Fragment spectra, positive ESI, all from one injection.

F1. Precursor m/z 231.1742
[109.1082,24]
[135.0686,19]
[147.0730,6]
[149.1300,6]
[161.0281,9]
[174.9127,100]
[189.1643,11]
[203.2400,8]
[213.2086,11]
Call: The ion is C16H23O+. This scan alone may not settle the call. Some main peaks are unassigned, so the spectrum may be mixed. Eluted at 14.9 min.

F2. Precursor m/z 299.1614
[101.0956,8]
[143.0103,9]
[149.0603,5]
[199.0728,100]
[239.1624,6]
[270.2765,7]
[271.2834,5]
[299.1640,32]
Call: Tentatively Bis(2-butoxyethyl) hydrogen phosphate, CCCCOCCOP(=O)(O)OCCOCCCC (C12H27O6P, [M+H]+). Likely class: Organic phosphoric acids and derivatives. Confidence 0.51. Eluted at 15.0 min.
Peak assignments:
  299.1640 = C12H28O6P+ precursor
  199.0728 = C6H16O5P+
  149.0603 = C9H9O2+
  143.0103 = C2H8O5P+
  101.0956 = C6H13O+
Ranked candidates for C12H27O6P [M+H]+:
  Bis(2-butoxyethyl) hydrogen phosphate, CCCCOCCOP(=O)(O)OCCOCCCC 51%
  bis(1-butoxyethyl) hydrogen phosphate, CCCCOC(C)OP(=O)(O)OC(C)OCCCC 3%
  other 46%

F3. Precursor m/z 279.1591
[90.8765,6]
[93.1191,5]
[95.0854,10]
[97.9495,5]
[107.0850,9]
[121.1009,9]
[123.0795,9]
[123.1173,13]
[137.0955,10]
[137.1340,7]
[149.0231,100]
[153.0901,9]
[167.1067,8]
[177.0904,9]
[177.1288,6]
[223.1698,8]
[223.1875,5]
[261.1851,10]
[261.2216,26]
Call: Likely formula C16H22O4 ([M+H]+, ion C16H23O4+). Likely class: Benzene and substituted derivatives. Confidence 0.89. Eluted at 15.0 min.
Peak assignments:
  223.1698 = C14H23O2+ (C2O2 lost)
  177.0904 = C11H13O2+
  167.1067 = C10H15O2+
  153.0901 = C9H13O2+
  149.0231 = C8H5O3+
  137.0955 = C9H13O+
  123.1173 = C9H15+
  123.0795 = C8H11O+
  121.1009 = C9H13+
  107.0850 = C8H11+
  95.0854 = C7H11+
Ranked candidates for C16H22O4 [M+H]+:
  Dibutyl phthalate, CCCCOC(=O)c1ccccc1C(=O)OCCCC 10%
  other 90%

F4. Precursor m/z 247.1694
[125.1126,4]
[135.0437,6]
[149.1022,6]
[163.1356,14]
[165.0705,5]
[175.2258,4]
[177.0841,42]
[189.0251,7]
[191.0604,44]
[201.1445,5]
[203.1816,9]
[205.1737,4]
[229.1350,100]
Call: The ion is C16H23O2+. This scan alone may not settle the call. Some main peaks are unassigned, so the spectrum may be mixed. Eluted at 15.1 min.

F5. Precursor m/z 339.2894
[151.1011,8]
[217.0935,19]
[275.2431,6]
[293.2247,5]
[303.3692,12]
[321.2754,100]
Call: The ion is C21H39O3+. This scan alone may not settle the call. Eluted at 15.6 min.

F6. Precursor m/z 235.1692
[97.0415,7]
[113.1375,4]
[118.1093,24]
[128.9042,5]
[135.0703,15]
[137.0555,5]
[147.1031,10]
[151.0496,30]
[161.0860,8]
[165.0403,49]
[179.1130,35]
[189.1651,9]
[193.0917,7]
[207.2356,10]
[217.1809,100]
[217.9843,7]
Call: The ion is C15H23O2+. This scan alone may not settle the call. Some main peaks are unassigned, so the spectrum may be mixed. Eluted at 15.8 min.

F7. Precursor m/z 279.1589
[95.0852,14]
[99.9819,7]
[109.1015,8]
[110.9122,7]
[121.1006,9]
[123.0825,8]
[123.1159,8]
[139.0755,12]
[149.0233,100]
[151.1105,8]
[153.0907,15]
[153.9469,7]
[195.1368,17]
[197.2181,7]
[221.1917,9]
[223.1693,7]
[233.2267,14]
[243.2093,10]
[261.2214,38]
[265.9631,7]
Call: Likely formula C16H22O4 ([M+H]+, ion C16H23O4+). Likely class: Benzene and substituted derivatives. Confidence 0.88. Eluted at 16.1 min.
Peak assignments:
  223.1693 = C14H23O2+ (C2O2 lost)
  195.1368 = C12H19O2+ (C4H4O2 lost)
  153.0907 = C9H13O2+
  149.0233 = C8H5O3+
  139.0755 = C8H11O2+
  123.1159 = C9H15+
  121.1006 = C9H13+
  109.1015 = C8H13+
  95.0852 = C7H11+
Ranked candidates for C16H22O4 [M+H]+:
  Dibutyl phthalate, CCCCOC(=O)c1ccccc1C(=O)OCCCC 13%
  Diisobutyl phthalate, CC(C)COC(=O)c1ccccc1C(=O)OCC(C)C 3%
  other 84%

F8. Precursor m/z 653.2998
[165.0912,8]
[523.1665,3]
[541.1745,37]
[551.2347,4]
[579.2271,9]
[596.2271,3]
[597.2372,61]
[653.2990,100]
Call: Losses from the precursor: C4H8 to 597.2372. Low-mass fragments fit 165.0912 C10H13O2+. Eluted at 16.1 min.

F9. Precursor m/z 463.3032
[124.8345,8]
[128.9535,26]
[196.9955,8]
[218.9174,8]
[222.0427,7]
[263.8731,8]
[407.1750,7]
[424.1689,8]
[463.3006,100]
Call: Best ion formula, uncertain: C25H44NaO6+. Another ion of the same compound would help confirm this. Eluted at 16.5 min.

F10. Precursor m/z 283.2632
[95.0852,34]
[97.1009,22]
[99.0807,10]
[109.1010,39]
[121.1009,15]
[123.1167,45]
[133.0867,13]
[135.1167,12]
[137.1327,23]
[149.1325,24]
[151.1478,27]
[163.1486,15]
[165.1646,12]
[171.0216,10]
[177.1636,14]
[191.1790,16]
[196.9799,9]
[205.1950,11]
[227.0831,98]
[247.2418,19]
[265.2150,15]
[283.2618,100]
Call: Likely formula C18H34O2 ([M+H]+, ion C18H35O2+). Confidence 0.73. Eluted at 16.7 min.
Peak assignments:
  283.2618 = C18H35O2+ precursor
  247.2418 = C18H31+ (2 H2O lost)
  205.1950 = C15H25+ (C3H10O2 lost)
  151.1478 = C11H19+
  149.1325 = C11H17+
  137.1327 = C10H17+
  135.1167 = C10H15+
  123.1167 = C9H15+
  121.1009 = C9H13+
  109.1010 = C8H13+
  99.0807 = C6H11O+
  97.1009 = C7H13+
  95.0852 = C7H11+

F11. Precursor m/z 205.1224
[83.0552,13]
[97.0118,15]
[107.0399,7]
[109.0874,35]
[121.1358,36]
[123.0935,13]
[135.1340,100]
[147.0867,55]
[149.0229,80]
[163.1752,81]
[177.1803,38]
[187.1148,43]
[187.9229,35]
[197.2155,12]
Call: The ion is C13H17O2+. This scan alone may not settle the call. Some main peaks are unassigned, so the spectrum may be mixed. Eluted at 16.7 min.

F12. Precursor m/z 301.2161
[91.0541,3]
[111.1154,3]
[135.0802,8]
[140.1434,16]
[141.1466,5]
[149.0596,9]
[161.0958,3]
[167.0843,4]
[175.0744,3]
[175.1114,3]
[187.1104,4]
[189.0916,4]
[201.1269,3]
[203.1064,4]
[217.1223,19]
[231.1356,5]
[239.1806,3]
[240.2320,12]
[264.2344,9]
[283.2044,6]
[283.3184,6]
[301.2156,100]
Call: Likely formula C20H28O2 ([M+H]+, ion C20H29O2+). Eluted at 16.8 min.

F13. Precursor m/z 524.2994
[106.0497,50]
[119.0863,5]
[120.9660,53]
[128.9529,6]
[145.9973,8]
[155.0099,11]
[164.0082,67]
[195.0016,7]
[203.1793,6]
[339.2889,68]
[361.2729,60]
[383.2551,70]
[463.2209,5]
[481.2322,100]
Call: Best ion formula, uncertain: C24H47NO9P+. Confidence 0.50. Eluted at 16.8 min.
Peak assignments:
  383.2551 = C18H40O6P+
  361.2729 = C23H37O3+
  339.2889 = C21H39O3+
  203.1793 = C15H23+
  155.0099 = C3H8O5P+
  119.0863 = C9H11+
  106.0497 = C3H8NO3+

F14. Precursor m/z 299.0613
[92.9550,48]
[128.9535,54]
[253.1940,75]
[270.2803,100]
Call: Best ion formula, uncertain: C12H16N2O3PS+. Eluted at 17.2 min.

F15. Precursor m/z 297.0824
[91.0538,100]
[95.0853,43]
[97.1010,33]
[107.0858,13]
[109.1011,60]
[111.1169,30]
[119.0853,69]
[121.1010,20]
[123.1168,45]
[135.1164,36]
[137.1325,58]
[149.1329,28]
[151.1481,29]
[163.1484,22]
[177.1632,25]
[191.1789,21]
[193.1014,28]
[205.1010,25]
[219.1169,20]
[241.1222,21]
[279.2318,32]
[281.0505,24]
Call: Low-mass fragments fit 119.0853 C9H11+, 95.0853 C7H11+, 91.0538 C7H7+. Often a marker: 91.0538 (benzyl or tropylium); isomers are possible. Eluted at 17.3 min.

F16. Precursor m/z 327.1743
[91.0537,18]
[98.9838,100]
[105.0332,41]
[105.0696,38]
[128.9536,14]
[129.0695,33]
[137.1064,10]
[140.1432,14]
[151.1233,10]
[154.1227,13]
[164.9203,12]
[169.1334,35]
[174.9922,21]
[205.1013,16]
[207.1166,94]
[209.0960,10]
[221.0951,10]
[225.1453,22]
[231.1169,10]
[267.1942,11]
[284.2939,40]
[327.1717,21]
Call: Best ion formula, uncertain: C24H23O+. Eluted at 17.4 min.

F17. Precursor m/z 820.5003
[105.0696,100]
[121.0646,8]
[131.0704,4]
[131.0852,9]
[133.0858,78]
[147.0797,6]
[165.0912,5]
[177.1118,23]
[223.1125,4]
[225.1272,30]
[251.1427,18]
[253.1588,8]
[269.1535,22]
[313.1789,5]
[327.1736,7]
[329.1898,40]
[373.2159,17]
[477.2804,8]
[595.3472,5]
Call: Low-mass fragments fit 133.0858 C6H13O3+, 131.0852 C10H11+, 121.0646 C8H9O+, 105.0696 C8H9+. Often a marker: 133.0858 (polyethylene glycol unit); isomers are possible. Eluted at 17.8 min.

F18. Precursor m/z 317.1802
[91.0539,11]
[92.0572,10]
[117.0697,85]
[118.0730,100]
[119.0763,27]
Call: Low-mass fragments fit 117.0697 C9H9+, 91.0539 C7H7+. Eluted at 17.9 min.

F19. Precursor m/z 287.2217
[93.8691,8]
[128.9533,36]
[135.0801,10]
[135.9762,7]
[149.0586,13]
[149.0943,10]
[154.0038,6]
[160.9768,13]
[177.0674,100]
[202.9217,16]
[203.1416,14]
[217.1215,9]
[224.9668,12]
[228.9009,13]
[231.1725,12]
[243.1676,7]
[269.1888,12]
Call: Best ion formula, uncertain: C16H31O4+. This scan alone may not settle the call. Eluted at 17.9 min.

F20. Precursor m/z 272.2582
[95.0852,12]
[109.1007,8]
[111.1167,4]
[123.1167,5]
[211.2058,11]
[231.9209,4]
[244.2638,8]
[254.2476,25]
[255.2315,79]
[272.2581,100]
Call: Likely formula C16H33NO2 ([M+H]+, ion C16H34NO2+). Likely class: Organonitrogen compounds. Confidence 0.95. Eluted at 18.0 min.
Peak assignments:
  272.2581 = C16H34NO2+ precursor
  255.2315 = C16H31O2+ (NH3 lost)
  254.2476 = C16H32NO+ (H2O lost)
  244.2638 = C15H34NO+ (CO lost)
  211.2058 = C14H27O+ (C2H7NO lost)
  123.1167 = C9H15+
  111.1167 = C8H15+
  109.1007 = C8H13+
  95.0852 = C7H11+
Ranked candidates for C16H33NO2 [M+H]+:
  Myristoyl Ethanolamide, CCCCCCCCCCCCCC(=O)NCCO 30%
  N-(3-hydroxypropyl)tridecanamide, CCCCCCCCCCCCC(=O)NCCCO 8%
  other 62%

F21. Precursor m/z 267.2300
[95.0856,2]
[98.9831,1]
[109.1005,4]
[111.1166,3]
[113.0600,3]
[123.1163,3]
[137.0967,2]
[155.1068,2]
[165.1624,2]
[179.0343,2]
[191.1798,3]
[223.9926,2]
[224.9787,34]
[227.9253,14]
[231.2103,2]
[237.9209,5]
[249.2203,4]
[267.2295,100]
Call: Losses from the precursor: H2O to 249.2203. Low-mass fragments fit 155.1068 C9H15O2+, 123.1163 C9H15+, 111.1166 C8H15+, 109.1005 C8H13+, 95.0856 C7H11+. Eluted at 18.1 min.

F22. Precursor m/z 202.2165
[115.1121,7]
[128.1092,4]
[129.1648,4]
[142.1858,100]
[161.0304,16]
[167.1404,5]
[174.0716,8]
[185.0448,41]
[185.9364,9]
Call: Best ion formula, uncertain: C12H28NO+. Some main peaks are unassigned, so the spectrum may be mixed. Eluted at 18.2 min.

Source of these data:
Sample origin: Homo sapiens
Instrument: LTQ Orbitrap Velos
Sample metadata: time: 48 h; method: lipidomics LC-MS/MS, positive mode, HSS T3, LTQ Orbitrap Velos; material: primary lung fibroblasts; treatment: icMERS-CoV infection
Dataset: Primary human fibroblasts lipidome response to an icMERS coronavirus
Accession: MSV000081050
